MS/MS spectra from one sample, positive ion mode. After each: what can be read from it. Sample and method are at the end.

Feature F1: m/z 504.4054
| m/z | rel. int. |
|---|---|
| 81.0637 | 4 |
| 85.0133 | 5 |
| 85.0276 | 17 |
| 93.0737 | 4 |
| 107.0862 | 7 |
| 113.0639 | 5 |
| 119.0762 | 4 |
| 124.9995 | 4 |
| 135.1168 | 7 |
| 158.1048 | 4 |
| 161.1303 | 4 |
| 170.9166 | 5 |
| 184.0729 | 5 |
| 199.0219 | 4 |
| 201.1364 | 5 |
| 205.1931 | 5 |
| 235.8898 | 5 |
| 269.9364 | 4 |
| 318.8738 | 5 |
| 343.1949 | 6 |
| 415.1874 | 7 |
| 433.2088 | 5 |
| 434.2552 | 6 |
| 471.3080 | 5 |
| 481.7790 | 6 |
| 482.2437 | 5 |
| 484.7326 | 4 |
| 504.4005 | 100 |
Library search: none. No confident formula. Low-mass fragments fit 135.1168 C10H15+, 85.0276 C4H5O2+. Observed at 9.7 min.

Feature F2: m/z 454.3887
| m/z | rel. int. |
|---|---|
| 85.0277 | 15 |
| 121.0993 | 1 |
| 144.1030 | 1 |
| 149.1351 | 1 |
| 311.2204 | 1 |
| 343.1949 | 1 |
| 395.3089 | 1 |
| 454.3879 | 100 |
A weak lead: CAR 20:1, C27H52NO4, [M]+. (p = 0.60). Observed at 9.7 min.
Fragment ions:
85.0277 C4H5O2+
311.2204 C18H31O4+ loss of C9H21N
454.3879 C27H52NO4+ (precursor)

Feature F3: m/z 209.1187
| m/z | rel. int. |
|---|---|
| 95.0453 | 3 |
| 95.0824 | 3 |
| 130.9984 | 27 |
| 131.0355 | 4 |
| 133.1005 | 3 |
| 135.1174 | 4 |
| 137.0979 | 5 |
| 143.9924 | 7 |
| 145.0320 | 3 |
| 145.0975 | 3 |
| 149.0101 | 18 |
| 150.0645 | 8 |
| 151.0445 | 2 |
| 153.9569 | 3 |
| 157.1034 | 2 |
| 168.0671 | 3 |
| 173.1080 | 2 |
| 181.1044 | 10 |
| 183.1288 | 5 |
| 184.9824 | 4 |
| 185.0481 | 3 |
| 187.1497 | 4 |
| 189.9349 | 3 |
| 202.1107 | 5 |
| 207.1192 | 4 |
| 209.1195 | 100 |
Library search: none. No confident formula. Precursor loses C2H2O3 to 135.1174. Low-mass fragments fit 133.1005 C10H13+. Observed at 9.7 min.

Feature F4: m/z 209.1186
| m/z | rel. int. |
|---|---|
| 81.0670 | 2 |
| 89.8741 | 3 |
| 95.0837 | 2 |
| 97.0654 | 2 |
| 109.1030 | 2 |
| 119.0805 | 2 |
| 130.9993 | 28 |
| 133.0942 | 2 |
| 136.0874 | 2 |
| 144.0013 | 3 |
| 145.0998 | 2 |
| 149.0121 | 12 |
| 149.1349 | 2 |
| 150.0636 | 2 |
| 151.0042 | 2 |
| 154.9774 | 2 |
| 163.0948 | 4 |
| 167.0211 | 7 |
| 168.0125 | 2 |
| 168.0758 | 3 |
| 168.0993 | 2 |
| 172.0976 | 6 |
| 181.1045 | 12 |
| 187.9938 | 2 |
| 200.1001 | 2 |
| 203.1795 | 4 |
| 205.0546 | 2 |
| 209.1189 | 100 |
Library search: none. No confident formula. Observed at 9.7 min.

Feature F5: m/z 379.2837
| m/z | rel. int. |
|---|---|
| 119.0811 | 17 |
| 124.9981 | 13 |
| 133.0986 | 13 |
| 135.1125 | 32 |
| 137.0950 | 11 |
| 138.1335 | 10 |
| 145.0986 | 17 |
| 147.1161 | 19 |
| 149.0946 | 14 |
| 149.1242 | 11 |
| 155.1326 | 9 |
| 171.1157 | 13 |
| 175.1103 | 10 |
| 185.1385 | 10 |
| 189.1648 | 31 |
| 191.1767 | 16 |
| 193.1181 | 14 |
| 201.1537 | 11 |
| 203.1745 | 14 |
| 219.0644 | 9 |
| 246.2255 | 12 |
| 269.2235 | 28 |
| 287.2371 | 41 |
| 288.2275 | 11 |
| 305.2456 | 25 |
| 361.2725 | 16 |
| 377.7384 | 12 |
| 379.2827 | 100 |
A weak lead: MG 20:4, C23H38O4, [M+H]+. Observed at 9.7 min.

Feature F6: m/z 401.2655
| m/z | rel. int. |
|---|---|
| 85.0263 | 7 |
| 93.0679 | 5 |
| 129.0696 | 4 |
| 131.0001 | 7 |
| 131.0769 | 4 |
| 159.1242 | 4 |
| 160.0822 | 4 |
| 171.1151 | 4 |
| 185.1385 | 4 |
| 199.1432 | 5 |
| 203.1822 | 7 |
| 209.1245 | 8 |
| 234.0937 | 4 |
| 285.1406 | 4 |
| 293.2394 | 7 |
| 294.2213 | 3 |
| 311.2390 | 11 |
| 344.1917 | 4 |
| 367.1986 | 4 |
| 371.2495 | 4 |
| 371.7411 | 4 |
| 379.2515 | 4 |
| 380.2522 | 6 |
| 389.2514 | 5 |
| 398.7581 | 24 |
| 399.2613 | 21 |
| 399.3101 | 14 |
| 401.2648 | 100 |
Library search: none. No confident formula. Low-mass fragments fit 129.0696 C10H9+. Observed at 9.7 min.

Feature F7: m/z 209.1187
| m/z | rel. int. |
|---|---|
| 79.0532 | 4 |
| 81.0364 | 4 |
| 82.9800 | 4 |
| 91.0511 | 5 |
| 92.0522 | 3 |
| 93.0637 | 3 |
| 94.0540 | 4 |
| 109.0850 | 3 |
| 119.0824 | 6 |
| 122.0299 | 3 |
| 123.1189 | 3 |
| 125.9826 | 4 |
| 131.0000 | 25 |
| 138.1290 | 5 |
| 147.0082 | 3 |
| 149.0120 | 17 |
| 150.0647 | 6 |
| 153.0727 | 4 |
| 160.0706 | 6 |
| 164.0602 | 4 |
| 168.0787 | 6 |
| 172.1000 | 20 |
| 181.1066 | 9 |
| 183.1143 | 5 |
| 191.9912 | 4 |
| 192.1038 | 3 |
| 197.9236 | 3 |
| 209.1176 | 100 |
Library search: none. No confident formula. Precursor loses C2H7N to 164.0602, C3H2O3 to 123.1189. Observed at 9.7 min.

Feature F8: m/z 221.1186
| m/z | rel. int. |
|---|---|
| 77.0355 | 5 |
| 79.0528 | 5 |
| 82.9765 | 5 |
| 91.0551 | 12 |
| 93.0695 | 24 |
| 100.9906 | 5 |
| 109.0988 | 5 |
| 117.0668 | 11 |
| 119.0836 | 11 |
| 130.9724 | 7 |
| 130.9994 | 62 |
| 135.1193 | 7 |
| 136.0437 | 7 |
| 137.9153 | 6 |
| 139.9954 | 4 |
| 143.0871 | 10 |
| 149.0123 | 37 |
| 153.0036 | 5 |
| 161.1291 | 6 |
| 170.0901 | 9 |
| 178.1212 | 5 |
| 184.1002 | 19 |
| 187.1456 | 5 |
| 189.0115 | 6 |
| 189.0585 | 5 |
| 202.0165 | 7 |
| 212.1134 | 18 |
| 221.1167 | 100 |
Best ion formula, uncertain: C13H17O3+. Possibly formed in the source. Some main peaks are unassigned, so the spectrum may be mixed. Observed at 9.8 min.

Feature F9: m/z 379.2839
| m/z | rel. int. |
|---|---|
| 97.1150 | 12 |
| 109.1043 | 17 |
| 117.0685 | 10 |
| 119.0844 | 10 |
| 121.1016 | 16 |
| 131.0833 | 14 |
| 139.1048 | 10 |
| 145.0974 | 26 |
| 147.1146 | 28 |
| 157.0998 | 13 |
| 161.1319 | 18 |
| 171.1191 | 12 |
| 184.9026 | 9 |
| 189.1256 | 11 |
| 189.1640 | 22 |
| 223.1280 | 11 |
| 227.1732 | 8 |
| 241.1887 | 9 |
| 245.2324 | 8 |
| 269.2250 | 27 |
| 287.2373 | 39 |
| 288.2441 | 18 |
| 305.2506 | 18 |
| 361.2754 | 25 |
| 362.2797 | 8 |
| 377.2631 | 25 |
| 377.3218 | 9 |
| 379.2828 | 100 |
Ion formula C23H39O4+; adduct and structure open. Observed at 9.8 min.

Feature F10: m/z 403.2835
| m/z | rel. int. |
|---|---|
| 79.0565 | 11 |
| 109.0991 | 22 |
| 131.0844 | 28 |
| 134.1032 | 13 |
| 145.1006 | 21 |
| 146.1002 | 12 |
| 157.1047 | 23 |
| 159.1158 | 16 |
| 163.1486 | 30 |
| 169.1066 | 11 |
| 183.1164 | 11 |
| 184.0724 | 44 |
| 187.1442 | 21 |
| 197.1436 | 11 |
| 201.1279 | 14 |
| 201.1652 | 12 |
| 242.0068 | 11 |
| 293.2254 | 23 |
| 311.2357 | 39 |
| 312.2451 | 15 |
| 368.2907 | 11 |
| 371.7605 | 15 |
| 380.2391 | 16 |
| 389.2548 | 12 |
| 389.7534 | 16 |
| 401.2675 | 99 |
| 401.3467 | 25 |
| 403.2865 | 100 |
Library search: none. No confident formula. Low-mass fragments fit 159.1158 C12H15+, 145.1006 C11H13+, 131.0844 C10H11+. Observed at 9.8 min.

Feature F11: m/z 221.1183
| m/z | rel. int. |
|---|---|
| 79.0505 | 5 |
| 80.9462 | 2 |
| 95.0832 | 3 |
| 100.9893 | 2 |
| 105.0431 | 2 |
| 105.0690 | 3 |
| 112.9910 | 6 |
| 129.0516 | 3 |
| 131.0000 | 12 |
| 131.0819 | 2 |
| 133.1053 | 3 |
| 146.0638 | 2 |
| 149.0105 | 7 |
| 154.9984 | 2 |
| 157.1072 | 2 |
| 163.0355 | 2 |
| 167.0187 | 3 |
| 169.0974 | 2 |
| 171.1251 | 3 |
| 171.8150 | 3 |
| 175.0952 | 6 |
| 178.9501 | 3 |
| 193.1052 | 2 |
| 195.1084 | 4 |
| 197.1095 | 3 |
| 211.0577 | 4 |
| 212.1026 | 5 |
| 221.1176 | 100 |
Best ion formula, uncertain: C13H17O3+. Possibly formed in the source. Observed at 9.8 min.

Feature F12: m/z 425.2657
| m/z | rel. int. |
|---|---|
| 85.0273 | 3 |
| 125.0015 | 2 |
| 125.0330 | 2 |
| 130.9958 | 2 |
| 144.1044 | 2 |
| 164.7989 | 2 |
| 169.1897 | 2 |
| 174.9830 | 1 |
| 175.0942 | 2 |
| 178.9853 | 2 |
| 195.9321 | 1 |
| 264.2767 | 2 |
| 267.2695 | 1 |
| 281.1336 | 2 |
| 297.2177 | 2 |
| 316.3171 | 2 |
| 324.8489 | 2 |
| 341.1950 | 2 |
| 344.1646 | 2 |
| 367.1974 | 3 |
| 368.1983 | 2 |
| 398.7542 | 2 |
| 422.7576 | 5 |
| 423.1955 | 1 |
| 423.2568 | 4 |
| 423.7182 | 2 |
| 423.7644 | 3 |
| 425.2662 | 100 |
Best ion formula, uncertain: C25H38NaO4+. This ion alone may not settle the call. Observed at 9.8 min.

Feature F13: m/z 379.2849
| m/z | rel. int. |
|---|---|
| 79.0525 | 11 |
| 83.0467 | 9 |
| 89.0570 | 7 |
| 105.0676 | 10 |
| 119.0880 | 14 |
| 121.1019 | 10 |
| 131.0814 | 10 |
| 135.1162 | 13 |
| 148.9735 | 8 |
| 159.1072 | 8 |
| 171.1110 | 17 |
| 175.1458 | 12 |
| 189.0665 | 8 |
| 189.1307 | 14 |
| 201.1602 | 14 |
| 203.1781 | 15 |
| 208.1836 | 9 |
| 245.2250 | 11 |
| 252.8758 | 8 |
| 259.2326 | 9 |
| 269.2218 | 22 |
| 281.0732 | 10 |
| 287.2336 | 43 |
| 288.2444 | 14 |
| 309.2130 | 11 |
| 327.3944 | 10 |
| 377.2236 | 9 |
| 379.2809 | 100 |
Best ion formula, uncertain: C23H39O4+. Observed at 9.8 min.

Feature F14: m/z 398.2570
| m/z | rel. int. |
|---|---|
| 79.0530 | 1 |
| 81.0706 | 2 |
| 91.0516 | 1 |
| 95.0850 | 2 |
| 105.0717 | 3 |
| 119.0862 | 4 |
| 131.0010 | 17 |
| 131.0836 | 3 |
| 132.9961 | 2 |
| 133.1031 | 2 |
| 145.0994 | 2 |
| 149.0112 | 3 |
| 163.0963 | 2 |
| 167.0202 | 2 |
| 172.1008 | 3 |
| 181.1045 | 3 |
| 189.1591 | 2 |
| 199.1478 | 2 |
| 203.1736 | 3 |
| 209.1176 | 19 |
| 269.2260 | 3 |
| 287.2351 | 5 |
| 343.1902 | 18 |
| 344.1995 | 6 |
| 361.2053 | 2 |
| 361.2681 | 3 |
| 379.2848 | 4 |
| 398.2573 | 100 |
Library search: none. No confident formula. Low-mass fragments fit 95.0850 C7H11+, 81.0706 C6H9+. Observed at 9.8 min.

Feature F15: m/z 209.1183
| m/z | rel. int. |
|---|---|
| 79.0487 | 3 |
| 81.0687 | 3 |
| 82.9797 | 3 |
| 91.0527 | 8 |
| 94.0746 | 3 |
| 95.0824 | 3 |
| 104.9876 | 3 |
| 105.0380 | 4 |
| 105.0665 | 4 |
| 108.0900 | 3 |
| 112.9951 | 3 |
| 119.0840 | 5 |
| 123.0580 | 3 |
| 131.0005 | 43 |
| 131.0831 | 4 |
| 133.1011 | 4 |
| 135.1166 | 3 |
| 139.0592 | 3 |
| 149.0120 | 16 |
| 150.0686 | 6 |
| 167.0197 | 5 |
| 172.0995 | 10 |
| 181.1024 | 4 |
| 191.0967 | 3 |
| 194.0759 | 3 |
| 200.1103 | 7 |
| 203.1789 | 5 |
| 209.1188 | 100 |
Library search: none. No confident formula. Low-mass fragments fit 135.1166 C10H15+, 133.1011 C10H13+. Observed at 9.8 min.

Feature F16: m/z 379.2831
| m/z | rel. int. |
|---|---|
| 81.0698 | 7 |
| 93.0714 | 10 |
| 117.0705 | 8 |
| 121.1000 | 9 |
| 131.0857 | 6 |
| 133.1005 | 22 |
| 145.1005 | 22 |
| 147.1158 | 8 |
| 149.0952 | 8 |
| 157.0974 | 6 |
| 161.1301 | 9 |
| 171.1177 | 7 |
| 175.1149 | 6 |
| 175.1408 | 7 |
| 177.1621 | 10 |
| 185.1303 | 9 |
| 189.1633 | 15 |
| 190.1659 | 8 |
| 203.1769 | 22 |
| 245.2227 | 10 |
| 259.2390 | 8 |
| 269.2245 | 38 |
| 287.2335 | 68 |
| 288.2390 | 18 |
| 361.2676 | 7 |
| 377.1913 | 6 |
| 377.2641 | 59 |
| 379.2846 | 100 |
Probably MG 20:4, C23H38O4, as [M+H]+. (p = 0.81). Observed at 9.8 min.
Fragment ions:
81.0698 C6H9+
121.1000 C9H13+
131.0857 C10H11+
133.1005 C10H13+
145.1005 C11H13+
147.1158 C11H15+
149.0952 C10H13O+
161.1301 C12H17+
177.1621 C13H21+
185.1303 C14H17+ loss of C9H22O4
189.1633 C14H21+ loss of C9H18O4
203.1769 C15H23+ loss of C8H16O4
259.2390 C19H31+ loss of C4H8O4
269.2245 C20H29+ loss of C3H10O4
287.2335 C20H31O+ loss of C3H8O3
379.2846 C23H39O4+ (precursor)

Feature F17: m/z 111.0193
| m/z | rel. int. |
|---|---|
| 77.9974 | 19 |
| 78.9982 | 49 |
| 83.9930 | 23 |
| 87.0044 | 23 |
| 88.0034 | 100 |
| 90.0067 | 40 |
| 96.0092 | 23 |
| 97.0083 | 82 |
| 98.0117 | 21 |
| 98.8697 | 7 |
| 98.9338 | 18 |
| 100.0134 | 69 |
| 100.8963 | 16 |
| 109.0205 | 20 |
Best ion formula, uncertain: C2H8O3P+. This scan alone may not settle the call. Some main peaks are unassigned, so the spectrum may be mixed. Observed at 9.9 min.

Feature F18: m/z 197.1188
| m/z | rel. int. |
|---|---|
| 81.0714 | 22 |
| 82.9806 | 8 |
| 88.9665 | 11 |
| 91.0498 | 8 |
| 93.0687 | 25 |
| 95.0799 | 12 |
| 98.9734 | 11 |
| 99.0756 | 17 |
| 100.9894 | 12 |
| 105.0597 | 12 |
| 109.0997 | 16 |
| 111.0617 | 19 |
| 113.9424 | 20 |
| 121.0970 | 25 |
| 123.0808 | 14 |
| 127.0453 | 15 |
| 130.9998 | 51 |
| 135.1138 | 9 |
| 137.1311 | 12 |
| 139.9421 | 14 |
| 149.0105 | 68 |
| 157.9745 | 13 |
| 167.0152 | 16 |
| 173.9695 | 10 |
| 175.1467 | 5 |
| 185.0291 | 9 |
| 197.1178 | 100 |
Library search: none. No confident formula. Low-mass fragments fit 123.0808 C8H11O+. Observed at 9.9 min.

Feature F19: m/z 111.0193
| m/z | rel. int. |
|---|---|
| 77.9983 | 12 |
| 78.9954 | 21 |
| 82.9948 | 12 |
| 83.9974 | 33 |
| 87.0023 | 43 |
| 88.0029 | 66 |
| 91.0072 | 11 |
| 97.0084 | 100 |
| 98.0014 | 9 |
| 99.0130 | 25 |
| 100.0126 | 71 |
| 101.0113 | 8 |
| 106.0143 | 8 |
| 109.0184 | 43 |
Best ion formula, uncertain: C2H8O3P+. This scan alone may not settle the call. Some main peaks are unassigned, so the spectrum may be mixed. Observed at 9.9 min.

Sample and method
Organism or sample type: Mus musculus
MS platform: maXis
Study: CalTech murine model autism study
